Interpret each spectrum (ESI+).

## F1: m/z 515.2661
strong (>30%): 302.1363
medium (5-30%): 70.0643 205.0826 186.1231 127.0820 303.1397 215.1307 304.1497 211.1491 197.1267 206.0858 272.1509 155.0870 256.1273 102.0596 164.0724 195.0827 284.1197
Ion formula probably C27H39N4O4S+. A better scan would help confirm this. Retention 1.8 min.
Peaks:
  70.0643: C4H8N+
  186.1231: C8H16N3O2+
  195.0827: C11H15OS+
  256.1273: C11H18N3O4+
  284.1197: C16H18N3S+
  302.1363: C17H20NO4+
  304.1497: C16H22N3OS+
Structure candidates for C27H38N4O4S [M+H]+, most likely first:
  Cc1ncsc1-c1ccc(CNC(=O)C2CCCN2C(=O)C(NC(=O)OC(C)(C)C)C(C)(C)C)cc1: 0.24
  none of these: 0.76

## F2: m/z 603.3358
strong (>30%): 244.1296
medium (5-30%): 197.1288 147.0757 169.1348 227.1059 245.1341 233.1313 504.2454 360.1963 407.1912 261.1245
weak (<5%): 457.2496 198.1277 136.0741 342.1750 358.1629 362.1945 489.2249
Ion formula probably C26H47N6O10+. This ion alone may not settle the call. Retention 2.1 min.
Peaks:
  147.0757: C5H11N2O3+
  169.1348: C9H17N2O+
  197.1288: C10H17N2O2+
  233.1313: C18H17+
  244.1296: C10H18N3O4+
  360.1963: C12H30N3O9+
  504.2454: C24H34N5O7+

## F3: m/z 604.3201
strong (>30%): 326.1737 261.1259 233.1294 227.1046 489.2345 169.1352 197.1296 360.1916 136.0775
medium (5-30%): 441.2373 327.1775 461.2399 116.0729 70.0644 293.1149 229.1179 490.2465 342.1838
Likely CC(C)C(N)C(=O)N1CCCC1C(=O)NC(Cc1ccc(O)cc1)C(=O)N1CCCC1C(=O)NC(CCC(N)=O)C(=O)O or a close isomer (C29H42N6O8, [M+H]+). What was isolated is the M+1 isotope of that ion. Retention 2.3 min.

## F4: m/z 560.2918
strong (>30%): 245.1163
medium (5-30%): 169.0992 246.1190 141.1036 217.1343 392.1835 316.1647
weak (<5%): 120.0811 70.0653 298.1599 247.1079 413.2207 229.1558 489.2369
Ion C24H42N5O10+, likely [M+H]+ of C24H41N5O10; structure open. A better scan would help confirm this. Retention 2.3 min.
Peaks:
  120.0811: C8H10N+
  141.1036: C7H13N2O+
  169.0992: C13H13+
  217.1343: C13H17N2O+
  245.1163: C15H17O3+
  316.1647: C12H22N5O5+
Structure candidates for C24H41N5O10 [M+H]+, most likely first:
  CCC(C)C(NC(=O)C(CCC(=O)O)NC(=O)C(N)C(C)O)C(=O)N1CCCC1C(=O)NC(C(=O)O)C(C)O (in silico): 0.09
  CC(C)CC(NC(=O)C(CCC(=O)O)NC(=O)C(N)C(C)O)C(=O)N1CCCC1C(=O)NC(C(=O)O)C(C)O (in silico): 0.05
  none of these: 0.86

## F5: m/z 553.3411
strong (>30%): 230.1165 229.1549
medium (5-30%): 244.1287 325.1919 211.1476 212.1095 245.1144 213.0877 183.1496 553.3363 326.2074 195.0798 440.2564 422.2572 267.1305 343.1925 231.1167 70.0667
Ion formula probably C26H45N6O7+. A better scan would help confirm this. Retention 2.4 min.
Peaks:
  70.0667: C4H8N+
  183.1496: C10H19N2O+
  195.0798: C14H11O+
  211.1476: C16H19+
  212.1095: C14H14NO+
  229.1549: C11H21N2O3+
  230.1165: C14H16NO2+
  231.1167: C18H15+
  244.1287: C10H18N3O4+
  267.1305: C8H19N4O6+
  326.2074: C16H28N3O4+
  440.2564: C25H34N3O4+
  553.3363: C26H45N6O7+ precursor
Structure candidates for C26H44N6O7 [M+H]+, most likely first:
  CC(C)CC(N)C(=O)N1CCCC1C(=O)NC(C(=O)N1CCCC1C(=O)NC(CCC(N)=O)C(=O)O)C(C)C: 0.17
  CCC(C)C(N)C(=O)N1CCCC1C(=O)NC(C(=O)N1CCCC1C(=O)NC(CCC(N)=O)C(=O)O)C(C)C (in silico): 0.04
  none of these: 0.79

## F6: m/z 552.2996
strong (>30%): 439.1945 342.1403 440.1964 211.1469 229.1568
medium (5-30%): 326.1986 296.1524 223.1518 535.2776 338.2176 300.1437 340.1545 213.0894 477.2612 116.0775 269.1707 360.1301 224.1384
Ion formula probably C26H42N5O8+. This spectrum alone may not be enough to confirm it. Retention 2.9 min.
Peaks:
  211.1469: C16H19+
  224.1384: C11H18N3O2+
  269.1707: C10H25N2O6+
  342.1403: C13H20N5O6+
  477.2612: C25H37N2O7+
  535.2776: C26H39N4O8+

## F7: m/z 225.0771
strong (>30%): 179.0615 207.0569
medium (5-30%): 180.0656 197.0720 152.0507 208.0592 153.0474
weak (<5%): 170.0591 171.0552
Ion formula probably C12H9N4O+. Retention 3.4 min.

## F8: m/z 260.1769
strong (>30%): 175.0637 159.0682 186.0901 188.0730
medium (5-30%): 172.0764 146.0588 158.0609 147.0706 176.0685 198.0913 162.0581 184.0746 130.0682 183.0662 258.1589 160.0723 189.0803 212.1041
Ion formula probably C15H22N3O+. This spectrum alone may not be enough to confirm it. Retention 3.6 min.

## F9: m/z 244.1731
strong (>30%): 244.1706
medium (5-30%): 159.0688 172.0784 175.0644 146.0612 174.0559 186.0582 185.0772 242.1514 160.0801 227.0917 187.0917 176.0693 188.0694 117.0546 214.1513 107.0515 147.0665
Likely HHQ, CCCCCCCc1cc(=O)c2ccccc2[nH]1 (C16H21NO, [M+H]+). Retention 3.6 min.

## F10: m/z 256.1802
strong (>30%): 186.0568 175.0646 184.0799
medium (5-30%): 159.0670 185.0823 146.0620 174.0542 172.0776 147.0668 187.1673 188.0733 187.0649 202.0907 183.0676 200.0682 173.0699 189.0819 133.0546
Likely calcium adduct ion: CaC12H28N2O+. A better scan would help confirm this. Retention 4.2 min.

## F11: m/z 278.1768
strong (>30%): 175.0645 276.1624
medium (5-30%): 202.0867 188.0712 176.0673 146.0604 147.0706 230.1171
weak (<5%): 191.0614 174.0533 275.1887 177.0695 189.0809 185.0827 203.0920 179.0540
Ion formula probably C16H24NO3+. Retention 4.3 min.
Peaks:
  146.0604: C9H8NO+
  230.1171: C14H16NO2+

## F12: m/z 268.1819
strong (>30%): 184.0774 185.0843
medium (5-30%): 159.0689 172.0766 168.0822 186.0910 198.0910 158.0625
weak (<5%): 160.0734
Likely calcium adduct ion: CaC13H28N2O+. Retention 4.4 min.

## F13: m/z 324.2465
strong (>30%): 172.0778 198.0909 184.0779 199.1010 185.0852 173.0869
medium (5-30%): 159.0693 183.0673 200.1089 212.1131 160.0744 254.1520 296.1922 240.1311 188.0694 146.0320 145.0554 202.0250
Likely calcium adduct ion: CaC17H36N2O+. Retention 5.1 min.

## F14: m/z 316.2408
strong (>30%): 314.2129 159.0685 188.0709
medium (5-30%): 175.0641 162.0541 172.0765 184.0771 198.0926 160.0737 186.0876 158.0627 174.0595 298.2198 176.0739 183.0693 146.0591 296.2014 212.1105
Likely calcium adduct ion: CaC15H36N2O2+. Retention 5.1 min.

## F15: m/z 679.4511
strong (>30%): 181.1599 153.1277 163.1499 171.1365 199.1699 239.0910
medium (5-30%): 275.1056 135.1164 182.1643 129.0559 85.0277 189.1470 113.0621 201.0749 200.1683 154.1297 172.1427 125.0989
Ion formula probably C44H59N2O4+. This ion alone may not settle the call. Retention 5.3 min.
Peaks:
  85.0277: C4H5O2+
  129.0559: C6H9O3+
  135.1164: C10H15+
  153.1277: C10H17O+
  163.1499: C12H19+
  171.1365: C10H19O2+
  181.1599: C12H21O+
  189.1470: C10H21O3+
  199.1699: C12H23O2+

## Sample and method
Source: Pseudomonas aeruginosa
Instrument: microTOF LC
Sample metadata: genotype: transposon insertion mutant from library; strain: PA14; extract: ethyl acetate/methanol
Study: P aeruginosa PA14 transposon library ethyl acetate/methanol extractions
Tags: proteomics
MassIVE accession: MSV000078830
